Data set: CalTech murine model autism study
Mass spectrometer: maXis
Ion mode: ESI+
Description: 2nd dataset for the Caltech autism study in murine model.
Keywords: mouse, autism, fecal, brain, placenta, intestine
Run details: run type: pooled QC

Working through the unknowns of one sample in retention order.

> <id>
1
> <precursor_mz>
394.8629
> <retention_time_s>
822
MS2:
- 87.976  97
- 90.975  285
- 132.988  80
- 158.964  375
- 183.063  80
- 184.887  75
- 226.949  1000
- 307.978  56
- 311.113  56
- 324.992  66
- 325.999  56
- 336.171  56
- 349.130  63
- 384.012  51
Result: Likely inorganic or metal-containing ion. (p = 0.80)

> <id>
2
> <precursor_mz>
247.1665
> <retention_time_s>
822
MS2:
- 83.061  46 = C4H7N2+
- 124.086  1000 = C6H10N3+
- 125.086  115
- 148.087  52 = C8H10N3+ loss of C4H9N3
- 162.100  46
- 165.090  69
- 179.150  50
- 185.886  44
- 228.133  69
- 245.152  44
- 247.170  155
Result: The ion is C12H19N6+. This scan alone may not settle the call. (p = 0.97)

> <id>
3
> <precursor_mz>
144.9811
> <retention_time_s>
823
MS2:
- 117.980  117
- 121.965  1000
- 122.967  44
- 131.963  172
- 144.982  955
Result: Likely inorganic or metal-containing ion. (p = 0.80)

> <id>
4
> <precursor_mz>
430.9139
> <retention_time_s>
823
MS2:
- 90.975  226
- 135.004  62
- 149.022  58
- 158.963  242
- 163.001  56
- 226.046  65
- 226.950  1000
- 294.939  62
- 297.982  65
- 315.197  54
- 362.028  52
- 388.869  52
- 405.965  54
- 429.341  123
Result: Likely inorganic or metal-containing ion. (p = 0.80)

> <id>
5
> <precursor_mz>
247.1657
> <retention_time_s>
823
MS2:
- 118.967  67
- 122.958  72
- 124.086  1000 = C6H10N3+
- 162.078  70 = C7H8N5+ loss of C5H11N
- 163.000  55
- 165.110  75
- 176.007  58
- 176.107  67
- 188.989  46
- 189.115  61
- 218.166  55
- 230.102  70
- 247.164  180 = C12H19N6+ (precursor)
Result: The ion is C12H19N6+. This scan alone may not settle the call. (p = 0.97)

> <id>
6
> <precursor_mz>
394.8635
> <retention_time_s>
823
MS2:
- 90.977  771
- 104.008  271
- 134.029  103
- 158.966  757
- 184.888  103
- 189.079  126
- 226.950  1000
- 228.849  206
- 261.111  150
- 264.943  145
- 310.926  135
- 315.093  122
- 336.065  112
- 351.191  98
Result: Likely inorganic or metal-containing ion. This scan alone may not settle the call. (p = 0.78)

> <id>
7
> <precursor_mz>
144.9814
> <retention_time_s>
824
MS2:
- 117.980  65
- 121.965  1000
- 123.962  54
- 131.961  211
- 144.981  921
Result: Likely inorganic or metal-containing ion. (p = 0.80)

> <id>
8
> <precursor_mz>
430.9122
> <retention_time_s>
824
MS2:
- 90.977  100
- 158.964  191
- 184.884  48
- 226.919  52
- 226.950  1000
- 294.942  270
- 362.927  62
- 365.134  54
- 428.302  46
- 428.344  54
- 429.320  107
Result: Likely inorganic or metal-containing ion. (p = 0.80)

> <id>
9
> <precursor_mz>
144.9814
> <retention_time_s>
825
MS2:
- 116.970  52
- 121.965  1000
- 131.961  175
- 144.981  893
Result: Likely inorganic or metal-containing ion. (p = 0.80)

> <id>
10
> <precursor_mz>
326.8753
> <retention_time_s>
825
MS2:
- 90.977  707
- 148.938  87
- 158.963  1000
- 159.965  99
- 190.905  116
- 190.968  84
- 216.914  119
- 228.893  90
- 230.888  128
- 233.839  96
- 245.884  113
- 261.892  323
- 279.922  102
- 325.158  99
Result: Likely inorganic or metal-containing ion. This scan alone may not settle the call. (p = 0.78)

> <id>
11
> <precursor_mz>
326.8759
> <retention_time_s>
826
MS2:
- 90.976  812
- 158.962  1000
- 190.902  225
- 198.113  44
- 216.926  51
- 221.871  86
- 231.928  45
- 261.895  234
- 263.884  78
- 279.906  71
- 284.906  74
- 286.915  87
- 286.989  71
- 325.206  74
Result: Likely inorganic or metal-containing ion. (p = 0.80)

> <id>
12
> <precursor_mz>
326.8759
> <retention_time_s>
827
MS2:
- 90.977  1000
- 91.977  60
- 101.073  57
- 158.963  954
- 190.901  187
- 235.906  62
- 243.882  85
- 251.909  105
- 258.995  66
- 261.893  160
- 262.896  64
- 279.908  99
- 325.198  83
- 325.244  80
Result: Likely inorganic or metal-containing ion. (p = 0.80)

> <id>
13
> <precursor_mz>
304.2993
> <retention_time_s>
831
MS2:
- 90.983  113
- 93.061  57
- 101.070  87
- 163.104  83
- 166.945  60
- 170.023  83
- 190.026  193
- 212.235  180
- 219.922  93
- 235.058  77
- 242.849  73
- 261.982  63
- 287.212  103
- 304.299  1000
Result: Ion formula probably C21H38N+.

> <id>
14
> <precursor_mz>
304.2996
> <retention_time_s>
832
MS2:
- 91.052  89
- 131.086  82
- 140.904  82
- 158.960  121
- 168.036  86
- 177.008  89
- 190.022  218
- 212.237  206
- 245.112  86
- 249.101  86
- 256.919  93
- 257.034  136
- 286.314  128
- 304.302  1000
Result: Ion formula probably C21H38N+.

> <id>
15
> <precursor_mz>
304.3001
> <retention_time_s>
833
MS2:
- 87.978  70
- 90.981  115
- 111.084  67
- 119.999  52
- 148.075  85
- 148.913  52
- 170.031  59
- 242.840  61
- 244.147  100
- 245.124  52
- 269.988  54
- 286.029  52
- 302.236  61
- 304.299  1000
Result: The ion is C21H38N+. This scan alone may not settle the call.

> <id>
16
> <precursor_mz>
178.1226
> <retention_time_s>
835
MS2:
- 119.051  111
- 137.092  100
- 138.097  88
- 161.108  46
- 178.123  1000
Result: The ion is C11H16NO+. This scan alone may not settle the call.

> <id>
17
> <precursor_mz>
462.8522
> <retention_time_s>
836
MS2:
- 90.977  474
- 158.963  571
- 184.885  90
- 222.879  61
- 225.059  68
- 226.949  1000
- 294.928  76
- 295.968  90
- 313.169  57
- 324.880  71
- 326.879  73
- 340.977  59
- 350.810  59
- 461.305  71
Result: Likely inorganic or metal-containing ion. (p = 0.80)

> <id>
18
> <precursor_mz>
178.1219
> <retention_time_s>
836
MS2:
- 119.049  139 = C8H7O+ loss of C3H9N
- 124.111  58 = C8H14N+ loss of C3H2O
- 138.115  75
- 178.123  1000 = C11H16NO+ (precursor)
Result: C11H16NO+; most likely C11H15NO as [M+H]+. No structure assigned. (p = 0.89)

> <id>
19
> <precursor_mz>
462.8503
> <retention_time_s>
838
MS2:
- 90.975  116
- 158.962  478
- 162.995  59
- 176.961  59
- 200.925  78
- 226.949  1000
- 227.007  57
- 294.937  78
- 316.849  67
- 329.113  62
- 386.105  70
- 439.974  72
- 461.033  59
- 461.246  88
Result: Likely inorganic or metal-containing ion. (p = 0.80)

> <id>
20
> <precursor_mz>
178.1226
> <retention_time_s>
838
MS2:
- 94.064  52 = C6H8N+ loss of C5H8O
- 95.086  52 = C7H11+ loss of C4H5NO
- 119.048  69 = C8H7O+ loss of C3H9N
- 121.065  77 = C8H9O+ loss of C3H7N
- 141.911  57
- 160.100  80
- 178.121  1000 = C11H16NO+ (precursor)
Result: C11H16NO+; most likely C11H15NO as [M+H]+. No structure assigned. (p = 0.77).
Ranked candidates: 10% 1-[(4-methoxyphenyl)methyl]azetidine, COc1ccc(CN2CCC2)cc1 as [M+H]+; 4% N-[(4-methoxyphenyl)methyl]cyclopropanamine, COc1ccc(CNC2CC2)cc1 as [M+H]+; 3% [2-(2-Aminopropoxy)-3-methylphenyl]methanol, Cc1cccc(CO)c1OCC(C)N as [M+H-H2O]+; 83% none of these

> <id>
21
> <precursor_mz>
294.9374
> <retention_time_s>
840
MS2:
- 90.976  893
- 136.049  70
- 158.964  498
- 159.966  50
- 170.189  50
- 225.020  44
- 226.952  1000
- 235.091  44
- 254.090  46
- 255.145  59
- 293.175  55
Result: Likely salt cluster ion: C4O4F6Na3+. (p = 0.97)

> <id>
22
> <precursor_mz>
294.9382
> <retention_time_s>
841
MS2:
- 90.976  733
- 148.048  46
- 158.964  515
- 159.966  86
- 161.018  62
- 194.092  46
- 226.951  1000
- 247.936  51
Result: Likely salt cluster ion: C4O4F6Na3+. (p = 0.97)

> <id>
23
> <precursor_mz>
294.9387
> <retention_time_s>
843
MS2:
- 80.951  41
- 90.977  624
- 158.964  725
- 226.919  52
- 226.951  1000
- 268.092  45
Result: Likely salt cluster ion: C4O4F6Na3+. (p = 0.97)

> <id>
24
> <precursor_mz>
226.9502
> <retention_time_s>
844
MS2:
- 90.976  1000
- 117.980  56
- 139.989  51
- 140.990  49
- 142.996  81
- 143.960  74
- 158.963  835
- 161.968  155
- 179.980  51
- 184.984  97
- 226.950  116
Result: Likely inorganic or metal-containing ion. (p = 0.80)

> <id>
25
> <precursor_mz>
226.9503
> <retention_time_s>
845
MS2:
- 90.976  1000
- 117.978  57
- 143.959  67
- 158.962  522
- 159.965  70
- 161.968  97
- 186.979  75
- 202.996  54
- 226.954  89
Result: Likely inorganic or metal-containing ion. (p = 0.80)

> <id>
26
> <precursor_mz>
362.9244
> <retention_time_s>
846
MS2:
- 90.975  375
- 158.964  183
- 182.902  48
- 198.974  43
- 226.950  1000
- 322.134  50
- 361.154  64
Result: Likely inorganic or metal-containing ion. (p = 0.80)

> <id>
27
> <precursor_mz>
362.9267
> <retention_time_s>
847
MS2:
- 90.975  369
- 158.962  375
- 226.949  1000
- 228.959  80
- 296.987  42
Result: Likely inorganic or metal-containing ion. (p = 0.80)

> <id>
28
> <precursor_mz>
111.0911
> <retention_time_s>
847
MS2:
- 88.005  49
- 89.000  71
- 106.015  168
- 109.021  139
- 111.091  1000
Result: Ion formula probably C6H11N2+. This scan alone may not settle the call.

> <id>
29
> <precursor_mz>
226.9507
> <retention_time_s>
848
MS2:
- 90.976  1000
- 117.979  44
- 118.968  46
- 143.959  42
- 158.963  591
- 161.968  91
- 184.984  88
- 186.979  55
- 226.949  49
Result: Likely inorganic or metal-containing ion. (p = 0.80)
